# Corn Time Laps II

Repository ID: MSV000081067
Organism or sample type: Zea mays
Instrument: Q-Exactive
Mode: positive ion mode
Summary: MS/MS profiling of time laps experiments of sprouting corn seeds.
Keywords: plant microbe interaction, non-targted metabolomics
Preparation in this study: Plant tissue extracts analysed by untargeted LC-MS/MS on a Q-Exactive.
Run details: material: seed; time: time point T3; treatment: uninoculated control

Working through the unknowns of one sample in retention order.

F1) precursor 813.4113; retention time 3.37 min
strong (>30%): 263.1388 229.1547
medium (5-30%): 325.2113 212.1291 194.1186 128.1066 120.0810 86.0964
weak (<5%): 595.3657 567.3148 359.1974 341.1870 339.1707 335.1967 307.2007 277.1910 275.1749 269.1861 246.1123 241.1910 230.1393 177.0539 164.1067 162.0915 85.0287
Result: Fragments with one fitting formula: 120.0810 C8H10N+, 86.0964 C5H12N+.

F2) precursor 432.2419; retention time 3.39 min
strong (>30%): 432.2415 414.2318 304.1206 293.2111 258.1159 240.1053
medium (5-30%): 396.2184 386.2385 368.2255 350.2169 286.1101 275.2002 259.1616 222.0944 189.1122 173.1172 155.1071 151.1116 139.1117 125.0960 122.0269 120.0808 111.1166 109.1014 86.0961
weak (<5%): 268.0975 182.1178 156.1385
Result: C21H38NO6S+; most likely C21H37NO6S as [M+H]+. No structure assigned.
Fragment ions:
- 86.0961 = C5H12N+
- 109.1014 = C8H13+
- 111.1166 = C8H15+
- 120.0808 = C8H10N+
- 122.0269 = C3H8NO2S+
- 125.0960 = C8H13O+
- 139.1117 = C9H15O+
- 151.1116 = C10H15O+
- 155.1071 = C9H15O2+
- 156.1385 = C9H18NO+
- 173.1172 = C9H17O3+
- 182.1178 = C10H16NO2+
- 189.1122 = C9H17O4+
- 222.0944 = C12H16NOS+
- 240.1053 = C12H18NO2S+
- 258.1159 = C12H20NO3S+
- 275.2002 = C18H27O2+
- 286.1101 = C13H20NO4S+
- 293.2111 = C18H29O3+
- 304.1206 = C13H22NO5S+
- 350.2169 = C20H32NO2S+ (loss of CH6O4)
- 368.2255 = C20H34NO3S+ (loss of CH2O2 + H2O)
- 386.2385 = C20H36NO4S+ (loss of CH2O2)
- 396.2184 = C21H34NO4S+ (loss of 2 H2O)
- 414.2318 = C21H36NO5S+ (loss of H2O)
- 432.2415 = precursor

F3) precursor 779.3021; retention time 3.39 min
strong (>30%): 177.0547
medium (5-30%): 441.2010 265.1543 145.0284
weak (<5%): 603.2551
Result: C40H47N2O14+; most likely C40H46N2O14 as [M+H]+. No structure assigned. Likely class: Cinnamic acids and derivatives.
Fragment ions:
- 145.0284 = C9H5O2+
- 177.0547 = C10H9O3+
- 265.1543 = C14H21N2O3+
- 441.2010 = C24H29N2O6+

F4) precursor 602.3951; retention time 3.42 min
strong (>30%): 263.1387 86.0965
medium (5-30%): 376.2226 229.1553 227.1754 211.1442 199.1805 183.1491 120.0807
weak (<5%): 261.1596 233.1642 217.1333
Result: C32H52N5O6+; most likely C32H51N5O6 as [M+H]+. No structure assigned. This scan alone may not settle the call.
Fragment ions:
- 86.0965 = C5H12N+
- 120.0807 = C8H10N+
- 183.1491 = C10H19N2O+
- 199.1805 = C11H23N2O+
- 211.1442 = C11H19N2O2+
- 227.1754 = C12H23N2O2+
- 229.1553 = C11H21N2O3+
- 263.1387 = C14H19N2O3+
- 376.2226 = C20H30N3O4+

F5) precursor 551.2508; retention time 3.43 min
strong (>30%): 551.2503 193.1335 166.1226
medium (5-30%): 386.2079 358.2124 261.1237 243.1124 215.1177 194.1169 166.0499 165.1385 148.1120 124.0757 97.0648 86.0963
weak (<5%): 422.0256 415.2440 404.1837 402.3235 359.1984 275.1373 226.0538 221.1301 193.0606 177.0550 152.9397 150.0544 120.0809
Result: Tentative composition C29H35N4O7+.
Fragment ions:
- 86.0963 = C5H12N+
- 97.0648 = C6H9O+
- 120.0809 = C8H10N+
- 124.0757 = C7H10NO+
- 148.1120 = C10H14N+
- 150.0544 = C8H8NO2+
- 165.1385 = C10H17N2+
- 166.0499 = C8H8NO3+
- 166.1226 = C10H16NO+
- 177.0550 = C10H9O3+
- 193.0606 = C9H9N2O3+
- 193.1335 = C11H17N2O+
- 194.1169 = C11H16NO2+
- 215.1177 = C13H15N2O+
- 221.1301 = C12H17N2O2+
- 243.1124 = C14H15N2O2+
- 261.1237 = C14H17N2O3+
- 275.1373 = C15H19N2O3+
- 358.2124 = C20H28N3O3+
- 386.2079 = C21H28N3O4+
- 551.2503 = precursor

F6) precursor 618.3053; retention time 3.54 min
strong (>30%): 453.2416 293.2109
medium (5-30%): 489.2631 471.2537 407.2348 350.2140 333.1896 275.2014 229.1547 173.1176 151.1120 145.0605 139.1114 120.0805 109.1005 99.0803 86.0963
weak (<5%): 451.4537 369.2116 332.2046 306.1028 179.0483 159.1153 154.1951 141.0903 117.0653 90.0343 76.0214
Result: C28H48N3O10S+; most likely C28H47N3O10S as [M+H]+. No structure assigned.
Fragment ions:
- 76.0214 = C2H6NS+
- 86.0963 = C5H12N+
- 90.0343 = C6H4N+
- 99.0803 = C6H11O+
- 109.1005 = C8H13+
- 117.0653 = C4H9N2O2+
- 120.0805 = C8H10N+
- 139.1114 = C9H15O+
- 141.0903 = C8H13O2+
- 145.0605 = C5H9N2O3+
- 151.1120 = C10H15O+
- 173.1176 = C9H17O3+
- 229.1547 = C11H21N2O3+
- 275.2014 = C18H27O2+
- 293.2109 = C18H29O3+
- 350.2140 = C20H32NO2S+
- 471.2537 = C23H39N2O6S+
- 489.2631 = C23H41N2O7S+
Candidates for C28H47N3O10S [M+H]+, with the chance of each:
- 11% CCCCCC(O)C(C=CC(=O)CCCCCCCC(=O)O)SCC(NC(=O)CCC(N)C(=O)O)C(=O)NCC(=O)O (in silico)
- 89% other

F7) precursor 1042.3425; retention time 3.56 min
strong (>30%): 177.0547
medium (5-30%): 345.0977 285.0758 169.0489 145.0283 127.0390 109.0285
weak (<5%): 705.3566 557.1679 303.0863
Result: C46H60NO26+; most likely C46H56O26 as [M+NH4]+. No structure assigned.
Fragment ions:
- 109.0285 = C6H5O2+
- 127.0390 = C6H7O3+
- 145.0283 = C9H5O2+
- 169.0489 = C8H9O4+
- 177.0547 = C10H9O3+
- 285.0758 = C16H13O5+
- 345.0977 = C18H17O7+

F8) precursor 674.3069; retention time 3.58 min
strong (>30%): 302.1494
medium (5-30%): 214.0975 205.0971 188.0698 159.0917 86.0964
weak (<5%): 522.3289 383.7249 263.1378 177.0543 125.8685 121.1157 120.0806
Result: C38H40N7O5+; most likely C38H39N7O5 as [M+H]+. No structure assigned.
Fragment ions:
- 86.0964 = C5H12N+
- 159.0917 = C10H11N2+
- 188.0698 = C11H10NO2+
- 205.0971 = C11H13N2O2+
- 214.0975 = C12H12N3O+
- 302.1494 = C16H20N3O3+
Candidates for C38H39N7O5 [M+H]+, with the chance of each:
- 23% NC(Cc1c[nH]c2ccccc12)C(=O)NC(Cc1c[nH]c2ccccc12)C(=O)N1CCCC1C(=O)NC(Cc1c[nH]c2ccccc12)C(=O)O (in silico)
- 77% other

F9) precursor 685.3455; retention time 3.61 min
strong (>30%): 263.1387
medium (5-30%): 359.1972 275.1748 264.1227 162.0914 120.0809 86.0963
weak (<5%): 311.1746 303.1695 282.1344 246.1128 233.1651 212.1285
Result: Tentative composition C35H49N4O10+.
Fragment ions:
- 86.0963 = C5H12N+
- 120.0809 = C8H10N+
- 162.0914 = C10H12NO+
- 263.1387 = C14H19N2O3+
- 264.1227 = C14H18NO4+
- 275.1748 = C16H23N2O2+
- 359.1972 = C20H27N2O4+

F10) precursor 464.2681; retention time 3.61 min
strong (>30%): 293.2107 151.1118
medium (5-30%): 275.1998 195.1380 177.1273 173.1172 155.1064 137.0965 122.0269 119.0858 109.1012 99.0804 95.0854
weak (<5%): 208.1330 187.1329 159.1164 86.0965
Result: Fragments with one fitting formula: 119.0858 C9H11+, 109.1012 C8H13+, 95.0854 C7H11+. Ranked ion formulas (unconfirmed): C22H44NO5P2+, score 0.12.

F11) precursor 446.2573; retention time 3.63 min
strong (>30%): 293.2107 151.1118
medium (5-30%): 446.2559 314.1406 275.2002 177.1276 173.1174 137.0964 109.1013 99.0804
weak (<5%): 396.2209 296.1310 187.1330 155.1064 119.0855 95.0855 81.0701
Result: Fragments with one fitting formula: 109.1013 C8H13+. Ranked ion formulas (unconfirmed): C22H40NO6S+, score 0.48.

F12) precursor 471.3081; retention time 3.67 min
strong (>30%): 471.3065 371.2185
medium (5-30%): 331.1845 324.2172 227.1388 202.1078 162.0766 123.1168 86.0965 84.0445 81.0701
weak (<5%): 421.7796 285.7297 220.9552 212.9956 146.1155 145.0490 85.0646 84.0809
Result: Tentative composition C24H43N2O7+.
Fragment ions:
- 81.0701 = C6H9+
- 84.0445 = C4H6NO+
- 84.0809 = C5H10N+
- 85.0646 = C5H9O+
- 86.0965 = C5H12N+
- 123.1168 = C9H15+
- 145.0490 = C6H9O4+
- 162.0766 = C6H12NO4+
- 202.1078 = C9H16NO4+
- 227.1388 = C11H19N2O3+
- 324.2172 = C18H30NO4+
- 331.1845 = C15H27N2O6+
- 371.2185 = C18H31N2O6+
- 471.3065 = precursor

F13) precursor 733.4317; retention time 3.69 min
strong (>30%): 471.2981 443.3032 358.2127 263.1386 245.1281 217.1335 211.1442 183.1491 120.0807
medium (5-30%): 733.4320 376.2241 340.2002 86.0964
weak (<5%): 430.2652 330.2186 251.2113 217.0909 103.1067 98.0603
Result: C40H57N6O7+; most likely C40H56N6O7 as [M+H]+. No structure assigned.
Fragment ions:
- 86.0964 = C5H12N+
- 98.0603 = C5H8NO+
- 120.0807 = C8H10N+
- 183.1491 = C10H19N2O+
- 211.1442 = C11H19N2O2+
- 217.1335 = C13H17N2O+
- 245.1281 = C14H17N2O2+
- 263.1386 = C14H19N2O3+
- 358.2127 = C20H28N3O3+
- 376.2241 = C20H30N3O4+
- 733.4320 = precursor

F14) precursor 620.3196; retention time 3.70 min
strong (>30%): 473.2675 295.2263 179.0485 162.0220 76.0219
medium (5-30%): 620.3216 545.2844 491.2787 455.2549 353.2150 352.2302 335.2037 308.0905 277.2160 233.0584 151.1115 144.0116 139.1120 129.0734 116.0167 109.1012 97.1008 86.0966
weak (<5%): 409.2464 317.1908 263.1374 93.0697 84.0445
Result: C28H50N3O10S+; most likely C28H49N3O10S as [M+H]+. No structure assigned.
Fragment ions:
- 76.0219 = C2H6NS+
- 84.0445 = C4H6NO+
- 86.0966 = C5H12N+
- 93.0697 = C7H9+
- 97.1008 = C7H13+
- 109.1012 = C8H13+
- 116.0167 = C4H6NOS+
- 129.0734 = C7H13S+
- 139.1120 = C9H15O+
- 144.0116 = C5H6NO2S+
- 151.1115 = C10H15O+
- 162.0220 = C5H8NO3S+
- 263.1374 = C14H19N2O3+
- 277.2160 = C18H29O2+
- 295.2263 = C18H31O3+
- 335.2037 = C20H31O2S+
- 352.2302 = C20H34NO2S+
- 491.2787 = C23H43N2O7S+
- 620.3216 = precursor
Candidates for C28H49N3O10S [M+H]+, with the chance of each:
- 11% CCCCCC(O)C(CC(=O)CCCCCCCCC(=O)O)SCC(NC(=O)CCC(N)C(=O)O)C(=O)NCC(=O)O (in silico)
- 3% CCCCCCC(=O)CC(SCC(NC(=O)CCC(N)C(=O)O)C(=O)NCC(=O)O)C(O)CCCCCCCC(=O)O (in silico)
- 86% other

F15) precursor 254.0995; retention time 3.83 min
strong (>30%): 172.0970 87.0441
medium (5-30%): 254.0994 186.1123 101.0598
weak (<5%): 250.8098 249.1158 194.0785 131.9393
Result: Tentatively 2-[acetyl(2-acetyloxyethyl)amino]ethyl acetate, CC(=O)OCCN(CCOC(C)=O)C(C)=O (C10H17NO5, [M+Na]+).
Fragment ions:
- 87.0441 = C4H7O2+
- 101.0598 = C5H9O2+
- 172.0970 = C8H14NO3+ (loss of C2H3NaO2)
- 186.1123 = C9H16NO3+ (loss of CHNaO2)
- 194.0785 = C8H13NNaO3+ (loss of C2H4O2)
- 254.0994 = precursor
Candidates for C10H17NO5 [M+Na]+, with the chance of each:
- 65% 2-[acetyl(2-acetyloxyethyl)amino]ethyl acetate, CC(=O)OCCN(CCOC(C)=O)C(C)=O
- 35% other

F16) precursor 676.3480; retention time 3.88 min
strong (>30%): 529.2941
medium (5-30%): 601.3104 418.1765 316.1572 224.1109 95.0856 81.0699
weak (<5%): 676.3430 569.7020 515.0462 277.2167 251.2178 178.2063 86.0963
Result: Fragments with one fitting formula: 95.0856 C7H11+, 81.0699 C6H9+.

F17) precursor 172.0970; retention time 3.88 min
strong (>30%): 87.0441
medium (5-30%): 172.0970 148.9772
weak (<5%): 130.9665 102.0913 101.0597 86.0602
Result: The ion is C8H14NO3+. This scan alone may not settle the call.
Fragment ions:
- 87.0441 = C4H7O2+ (loss of C4H7NO)
- 172.0970 = precursor

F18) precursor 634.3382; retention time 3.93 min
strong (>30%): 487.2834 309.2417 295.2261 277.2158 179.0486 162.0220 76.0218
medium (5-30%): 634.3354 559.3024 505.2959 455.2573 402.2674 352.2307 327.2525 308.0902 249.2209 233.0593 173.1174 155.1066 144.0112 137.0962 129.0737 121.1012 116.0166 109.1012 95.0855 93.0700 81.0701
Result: Tentative composition C29H52N3O10S+.
Fragment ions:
- 76.0218 = C2H6NS+
- 81.0701 = C6H9+
- 93.0700 = C7H9+
- 95.0855 = C7H11+
- 109.1012 = C8H13+
- 116.0166 = C4H6NOS+
- 121.1012 = C9H13+
- 129.0737 = C7H13S+
- 137.0962 = C9H13O+
- 144.0112 = C5H6NO2S+
- 155.1066 = C9H15O2+
- 162.0220 = C5H8NO3S+
- 173.1174 = C9H17O3+
- 249.2209 = C17H29O+
- 277.2158 = C18H29O2+
- 295.2261 = C18H31O3+
- 309.2417 = C19H33O3+
- 327.2525 = C19H35O4+
- 402.2674 = C21H40NO4S+
- 505.2959 = C24H45N2O7S+
- 559.3024 = C27H47N2O8S+ (loss of C2H5NO2)
- 634.3354 = precursor
Candidates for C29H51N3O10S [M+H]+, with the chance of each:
- 8% CCCCCC(O)C(CC(=O)CCCCCCCCC(=O)OC)SCC(NC(=O)CCC(N)C(=O)O)C(=O)NCC(=O)O (in silico)
- 4% CCCCCCC(=O)CC(SCC(NC(=O)CCC(N)C(=O)O)C(=O)NCC(=O)O)C(O)CCCCCCCC(=O)OC (in silico)
- 88% other

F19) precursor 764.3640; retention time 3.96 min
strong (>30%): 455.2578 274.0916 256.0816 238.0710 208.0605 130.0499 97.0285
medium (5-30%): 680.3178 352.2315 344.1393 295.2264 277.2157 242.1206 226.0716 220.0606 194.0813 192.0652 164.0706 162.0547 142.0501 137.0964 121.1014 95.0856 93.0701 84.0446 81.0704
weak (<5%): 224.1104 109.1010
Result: Fragments with one fitting formula: 142.0501 C6H8NO3+, 130.0499 C5H8NO3+, 121.1014 C9H13+, 95.0856 C7H11+, 93.0701 C7H9+, 84.0446 C4H6NO+, 81.0704 C6H9+.
